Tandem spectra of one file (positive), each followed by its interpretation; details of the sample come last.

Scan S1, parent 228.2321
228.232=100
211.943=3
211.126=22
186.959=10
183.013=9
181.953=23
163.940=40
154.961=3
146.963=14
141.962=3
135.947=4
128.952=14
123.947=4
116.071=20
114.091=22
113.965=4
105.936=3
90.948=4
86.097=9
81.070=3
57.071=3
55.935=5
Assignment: Tentative composition C14H30NO+. A better scan would help confirm this. Much of the strong signal is not assigned to this ion. Retention 0.9 min.

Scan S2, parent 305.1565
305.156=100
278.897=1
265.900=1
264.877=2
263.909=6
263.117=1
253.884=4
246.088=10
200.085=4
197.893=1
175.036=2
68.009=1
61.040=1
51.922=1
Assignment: The ion is C12H26NaO7+. This ion alone may not settle the call. Retention 0.9 min.

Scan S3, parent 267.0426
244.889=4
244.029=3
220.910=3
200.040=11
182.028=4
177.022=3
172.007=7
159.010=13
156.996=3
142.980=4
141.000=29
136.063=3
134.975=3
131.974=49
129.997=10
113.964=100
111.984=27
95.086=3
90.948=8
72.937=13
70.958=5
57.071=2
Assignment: Likely iron adduct ion: FeC10H15N2O3+. Estimated probability 0.91. Retention 0.9 min.

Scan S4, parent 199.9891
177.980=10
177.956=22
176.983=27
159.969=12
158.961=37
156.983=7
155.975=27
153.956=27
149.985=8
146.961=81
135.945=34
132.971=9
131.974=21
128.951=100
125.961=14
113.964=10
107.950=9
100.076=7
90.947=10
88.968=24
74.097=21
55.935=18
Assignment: Likely inorganic or metal-containing ion. Estimated probability 0.80. Retention 1.0 min.

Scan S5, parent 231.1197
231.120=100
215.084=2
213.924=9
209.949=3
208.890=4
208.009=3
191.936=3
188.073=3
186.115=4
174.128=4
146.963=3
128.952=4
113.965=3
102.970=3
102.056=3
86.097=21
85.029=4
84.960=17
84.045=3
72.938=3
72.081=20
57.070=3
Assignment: Fragments with one fitting formula: 57.070 C4H9+. Formula: undetermined. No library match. Retention 1.0 min.

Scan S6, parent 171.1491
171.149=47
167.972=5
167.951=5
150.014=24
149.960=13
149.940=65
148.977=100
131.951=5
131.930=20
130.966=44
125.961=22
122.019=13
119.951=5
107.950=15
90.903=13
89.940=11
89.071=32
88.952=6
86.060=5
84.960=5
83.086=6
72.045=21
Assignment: Tentative composition C9H19N2O+. A better scan would help confirm this. Much of the strong signal is not assigned to this ion. Retention 1.0 min.

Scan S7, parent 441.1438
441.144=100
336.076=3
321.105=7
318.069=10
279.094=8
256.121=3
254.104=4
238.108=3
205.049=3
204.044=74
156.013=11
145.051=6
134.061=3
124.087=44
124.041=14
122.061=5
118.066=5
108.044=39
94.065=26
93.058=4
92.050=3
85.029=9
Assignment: Likely Cc1cc(C)nc(NS(=O)(=O)c2ccc(NC3OC(CO)C(O)C(O)C3O)cc2)n1 (C18H24N4O7S, [M+H]+). Class: Benzene and substituted derivatives. Estimated probability 0.73. Retention 1.0 min.
Fragment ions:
- 441.144 C18H25N4O7S+ (precursor)
- 238.108 C12H16NO4+
- 156.013 C2H6NO7+
- 145.051 C7H5N4+
- 124.087 C6H10N3+ (piece *Nc1nc(C)cc(C)n1)
- 122.061 C7H8NO+
- 118.066 C8H8N+
- 108.044 C6H6NO+
- 94.065 C6H8N+
- 92.050 C6H6N+
- 85.029 C4H5O2+
Candidates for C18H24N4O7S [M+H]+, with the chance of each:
- 0.73 Cc1cc(C)nc(NS(=O)(=O)c2ccc(NC3OC(CO)C(O)C(O)C3O)cc2)n1
- 0.27 none of these

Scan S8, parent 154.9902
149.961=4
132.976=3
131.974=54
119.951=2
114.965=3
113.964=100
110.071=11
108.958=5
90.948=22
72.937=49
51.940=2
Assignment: Likely inorganic or metal-containing ion. Estimated probability 0.80. Retention 1.0 min.

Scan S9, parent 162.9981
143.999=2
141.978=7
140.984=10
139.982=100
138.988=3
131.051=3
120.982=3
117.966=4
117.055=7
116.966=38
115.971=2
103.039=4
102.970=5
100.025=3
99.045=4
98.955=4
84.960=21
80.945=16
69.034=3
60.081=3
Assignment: Likely inorganic or metal-containing ion. A better scan would help confirm this. Estimated probability 0.78. Retention 1.0 min.

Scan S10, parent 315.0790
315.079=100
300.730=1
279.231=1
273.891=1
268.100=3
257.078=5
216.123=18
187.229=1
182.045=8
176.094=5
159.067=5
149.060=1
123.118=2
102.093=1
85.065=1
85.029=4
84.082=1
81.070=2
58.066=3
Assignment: The ion is C10H16N2NaO8+. A better scan would help confirm this. Retention 1.0 min.

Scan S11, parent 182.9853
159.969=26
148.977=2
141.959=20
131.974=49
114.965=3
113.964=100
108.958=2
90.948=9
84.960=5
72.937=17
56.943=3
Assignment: Likely inorganic or metal-containing ion. Estimated probability 0.80. Retention 1.0 min.

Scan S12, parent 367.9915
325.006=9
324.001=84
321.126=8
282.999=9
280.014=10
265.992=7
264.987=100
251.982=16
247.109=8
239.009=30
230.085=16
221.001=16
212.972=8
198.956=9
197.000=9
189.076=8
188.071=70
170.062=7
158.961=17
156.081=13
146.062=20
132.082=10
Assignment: Likely metal adduct ion. A better scan would help confirm this. Estimated probability 0.77. Retention 1.1 min.

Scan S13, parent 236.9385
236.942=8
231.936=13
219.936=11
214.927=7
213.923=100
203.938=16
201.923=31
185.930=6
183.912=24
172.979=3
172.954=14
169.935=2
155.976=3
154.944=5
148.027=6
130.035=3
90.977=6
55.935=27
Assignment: Likely inorganic or metal-containing ion. Estimated probability 0.80. Retention 1.1 min.

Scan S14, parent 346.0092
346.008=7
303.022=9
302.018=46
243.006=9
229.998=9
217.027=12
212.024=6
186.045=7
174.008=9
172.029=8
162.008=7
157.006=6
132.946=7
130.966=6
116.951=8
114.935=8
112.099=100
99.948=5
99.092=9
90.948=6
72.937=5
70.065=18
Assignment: Mass differences fit CO2 to 302.018. Fragments with one fitting formula: 99.092 C5H11N2+, 70.065 C4H8N+. Often a marker: 70.065 (proline immonium); isomers are possible. Formula: undetermined. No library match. Retention 1.1 min.

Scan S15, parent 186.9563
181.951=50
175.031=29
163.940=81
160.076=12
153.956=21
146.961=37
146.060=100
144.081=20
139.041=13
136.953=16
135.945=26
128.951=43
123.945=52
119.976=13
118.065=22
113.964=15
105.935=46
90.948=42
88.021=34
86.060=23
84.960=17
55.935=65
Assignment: Likely inorganic or metal-containing ion. Estimated probability 0.80. Retention 1.1 min.

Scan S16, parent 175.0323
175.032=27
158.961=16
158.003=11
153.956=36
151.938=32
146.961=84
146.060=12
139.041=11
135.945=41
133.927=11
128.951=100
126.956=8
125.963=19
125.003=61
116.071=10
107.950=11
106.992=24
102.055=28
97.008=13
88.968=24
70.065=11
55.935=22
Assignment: Formula: undetermined. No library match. Retention 1.1 min.

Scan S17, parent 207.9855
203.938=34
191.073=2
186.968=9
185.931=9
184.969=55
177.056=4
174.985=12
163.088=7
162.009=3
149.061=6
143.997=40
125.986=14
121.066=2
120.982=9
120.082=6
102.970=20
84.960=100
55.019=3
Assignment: Likely inorganic or metal-containing ion. Estimated probability 0.80. Retention 1.1 min.

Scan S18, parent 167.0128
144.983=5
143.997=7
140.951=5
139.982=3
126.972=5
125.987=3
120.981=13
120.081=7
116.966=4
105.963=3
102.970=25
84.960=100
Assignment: Likely inorganic or metal-containing ion. Estimated probability 0.80. Retention 1.1 min.

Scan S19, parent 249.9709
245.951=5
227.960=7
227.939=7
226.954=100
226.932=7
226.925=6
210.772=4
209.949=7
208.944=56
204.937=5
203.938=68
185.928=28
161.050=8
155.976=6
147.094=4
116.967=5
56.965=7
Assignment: Likely inorganic or metal-containing ion. Estimated probability 0.80. Retention 1.1 min.

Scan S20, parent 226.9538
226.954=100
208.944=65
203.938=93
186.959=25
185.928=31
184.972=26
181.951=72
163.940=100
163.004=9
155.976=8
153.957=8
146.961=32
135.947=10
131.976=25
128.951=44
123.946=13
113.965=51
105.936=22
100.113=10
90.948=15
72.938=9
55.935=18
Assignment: Likely inorganic or metal-containing ion. Estimated probability 0.80. Retention 1.2 min.

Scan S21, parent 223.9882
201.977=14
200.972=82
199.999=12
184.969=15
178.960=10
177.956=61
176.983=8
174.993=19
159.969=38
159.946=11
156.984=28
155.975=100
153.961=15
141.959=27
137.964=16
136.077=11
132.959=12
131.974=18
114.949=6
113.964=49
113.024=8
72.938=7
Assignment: Likely inorganic or metal-containing ion. Estimated probability 0.80. Retention 1.2 min.

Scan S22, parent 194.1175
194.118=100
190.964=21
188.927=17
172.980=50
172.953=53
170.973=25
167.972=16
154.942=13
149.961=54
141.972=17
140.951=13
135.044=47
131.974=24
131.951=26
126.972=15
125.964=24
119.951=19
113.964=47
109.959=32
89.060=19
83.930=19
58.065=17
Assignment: Tentative composition C11H16NO2+. Much of the strong signal is not assigned to this ion. Retention 1.2 min.

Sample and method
Species: Homo sapiens
MS platform: Q Exactive
Preparation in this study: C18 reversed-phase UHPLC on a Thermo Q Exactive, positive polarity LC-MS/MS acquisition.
Method: C18 RP-UHPLC, positive mode, Q Exactive
Material: blood plasma
Project: ONR HumanStudy
Tags: Sleep
MassIVE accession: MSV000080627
